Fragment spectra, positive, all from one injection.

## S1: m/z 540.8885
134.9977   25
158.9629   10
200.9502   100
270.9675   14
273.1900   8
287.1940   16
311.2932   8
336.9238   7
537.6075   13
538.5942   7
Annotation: Reads as inorganic or metal-containing ion. This scan alone may not settle the call. tR 584 s.

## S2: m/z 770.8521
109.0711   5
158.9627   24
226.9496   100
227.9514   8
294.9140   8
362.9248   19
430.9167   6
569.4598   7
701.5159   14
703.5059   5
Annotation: Likely salt cluster ion: C11H7O18F6Na10+. tR 598 s.

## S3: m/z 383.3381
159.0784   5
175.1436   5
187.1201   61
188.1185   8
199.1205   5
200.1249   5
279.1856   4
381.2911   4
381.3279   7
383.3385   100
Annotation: Best ion formula, uncertain: C26H43N2+. This scan alone may not settle the call. tR 553 s.

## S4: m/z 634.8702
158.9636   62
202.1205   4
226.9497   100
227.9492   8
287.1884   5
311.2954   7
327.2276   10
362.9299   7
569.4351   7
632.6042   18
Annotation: Reads as inorganic or metal-containing ion. This scan alone may not settle the call. tR 597 s.

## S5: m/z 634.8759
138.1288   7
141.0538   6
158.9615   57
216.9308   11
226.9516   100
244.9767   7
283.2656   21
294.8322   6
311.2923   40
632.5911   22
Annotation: Reads as inorganic or metal-containing ion. tR 555 s.

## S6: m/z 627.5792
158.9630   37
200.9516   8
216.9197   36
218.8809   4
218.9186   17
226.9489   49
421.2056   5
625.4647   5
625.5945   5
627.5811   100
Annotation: Reads as inorganic or metal-containing ion. tR 598 s.

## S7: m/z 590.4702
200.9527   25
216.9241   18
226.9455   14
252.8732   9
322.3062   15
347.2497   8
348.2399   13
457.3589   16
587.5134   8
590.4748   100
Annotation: Best ion formula, uncertain: C34H65NNaO5+. This scan alone may not settle the call. tR 558 s.

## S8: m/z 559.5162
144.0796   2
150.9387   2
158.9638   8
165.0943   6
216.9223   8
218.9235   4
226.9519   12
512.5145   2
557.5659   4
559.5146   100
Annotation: Reads as inorganic or metal-containing ion. This scan alone may not settle the call. tR 588 s.

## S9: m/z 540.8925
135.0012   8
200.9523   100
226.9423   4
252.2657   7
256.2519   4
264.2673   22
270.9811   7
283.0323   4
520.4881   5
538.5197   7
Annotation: Reads as inorganic or metal-containing ion. This scan alone may not settle the call. tR 560 s.

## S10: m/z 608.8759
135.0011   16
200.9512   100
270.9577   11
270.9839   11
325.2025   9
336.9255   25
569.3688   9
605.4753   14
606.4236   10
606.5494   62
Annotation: Reads as inorganic or metal-containing ion. This scan alone may not settle the call. tR 568 s.

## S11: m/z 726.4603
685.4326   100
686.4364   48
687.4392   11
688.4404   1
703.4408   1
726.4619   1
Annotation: Candidate ion formulas, none certain: C35H68NO14+ (95% of fragment height). tR 593 s.

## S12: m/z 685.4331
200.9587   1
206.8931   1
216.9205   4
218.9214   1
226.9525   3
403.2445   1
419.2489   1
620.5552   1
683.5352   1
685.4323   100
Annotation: Composition C42H63NaO4P+; not identified further. Another ion of the same compound would help confirm this. tR 588 s.

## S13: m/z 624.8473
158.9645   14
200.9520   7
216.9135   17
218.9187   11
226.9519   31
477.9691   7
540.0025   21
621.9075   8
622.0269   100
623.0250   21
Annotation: Reads as inorganic or metal-containing ion. This scan alone may not settle the call. tR 580 s.

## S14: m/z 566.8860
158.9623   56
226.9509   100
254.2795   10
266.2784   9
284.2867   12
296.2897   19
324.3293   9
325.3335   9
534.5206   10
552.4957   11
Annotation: Reads as inorganic or metal-containing ion. This scan alone may not settle the call. tR 555 s.

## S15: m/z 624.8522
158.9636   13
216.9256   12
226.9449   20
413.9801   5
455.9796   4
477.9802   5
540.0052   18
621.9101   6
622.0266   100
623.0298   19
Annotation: Reads as inorganic or metal-containing ion. This scan alone may not settle the call. tR 557 s.

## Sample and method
Source given for the study: animalia
Mass spectrometer: maXis
Preparation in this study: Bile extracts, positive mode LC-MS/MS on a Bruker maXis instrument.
Material: bile
Method: positive mode LC-MS/MS, maXis
Dataset: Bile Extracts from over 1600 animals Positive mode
Tags: Bile Acids, Animals, Bile Salts
